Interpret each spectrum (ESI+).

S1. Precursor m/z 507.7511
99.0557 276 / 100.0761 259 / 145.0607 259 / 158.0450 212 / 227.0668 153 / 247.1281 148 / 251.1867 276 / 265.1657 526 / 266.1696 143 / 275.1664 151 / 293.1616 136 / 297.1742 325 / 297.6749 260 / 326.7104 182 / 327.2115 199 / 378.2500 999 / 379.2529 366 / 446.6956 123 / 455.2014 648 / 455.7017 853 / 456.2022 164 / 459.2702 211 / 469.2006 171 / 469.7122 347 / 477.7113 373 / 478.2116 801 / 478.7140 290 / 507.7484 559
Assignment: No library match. No confident formula. Low-mass fragments fit 145.0607 C5H9N2O3+, 100.0761 C5H10NO+, 99.0557 C4H7N2O+. It comes off at 70 s.

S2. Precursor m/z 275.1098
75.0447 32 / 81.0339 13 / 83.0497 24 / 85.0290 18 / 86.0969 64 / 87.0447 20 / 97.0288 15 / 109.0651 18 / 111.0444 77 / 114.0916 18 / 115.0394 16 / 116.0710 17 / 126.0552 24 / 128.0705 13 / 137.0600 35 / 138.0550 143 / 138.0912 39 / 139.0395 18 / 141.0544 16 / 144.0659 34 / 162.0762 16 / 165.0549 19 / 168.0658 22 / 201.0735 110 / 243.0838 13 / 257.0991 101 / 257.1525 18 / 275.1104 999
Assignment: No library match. No confident formula. Precursor loses H2O to 257.0991. Low-mass fragments fit 168.0658 C8H10NO3+, 138.0550 C7H8NO2+, 126.0552 C6H8NO2+, 114.0916 C6H12NO+, 111.0444 C6H7O2+, 109.0651 C7H9O+, 97.0288 C5H5O2+, 87.0447 C4H7O2+, 85.0290 C4H5O2+, 83.0497 C5H7O+, 81.0339 C5H5O+, 75.0447 C3H7O2+. It comes off at 73 s.

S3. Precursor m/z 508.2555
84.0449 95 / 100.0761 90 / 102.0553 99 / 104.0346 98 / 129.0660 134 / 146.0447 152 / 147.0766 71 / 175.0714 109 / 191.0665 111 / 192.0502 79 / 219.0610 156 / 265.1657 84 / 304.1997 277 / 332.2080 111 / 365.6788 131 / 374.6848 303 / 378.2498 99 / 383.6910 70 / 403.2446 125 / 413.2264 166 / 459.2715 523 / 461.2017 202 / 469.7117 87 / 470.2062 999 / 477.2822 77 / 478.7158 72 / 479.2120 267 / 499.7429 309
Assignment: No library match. No confident formula. Low-mass fragments fit 147.0766 C5H11N2O3+, 129.0660 C5H9N2O2+, 104.0346 C3H6NO3+, 102.0553 C4H8NO2+, 100.0761 C5H10NO+, 84.0449 C4H6NO+. It comes off at 71 s.

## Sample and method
Source given for the study: environmental samples
Acquired on: Q Exactive
Preparation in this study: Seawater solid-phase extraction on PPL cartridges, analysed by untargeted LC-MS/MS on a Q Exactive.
Material: coastal sea water DOM
Extract: PPL solid-phase extraction
Data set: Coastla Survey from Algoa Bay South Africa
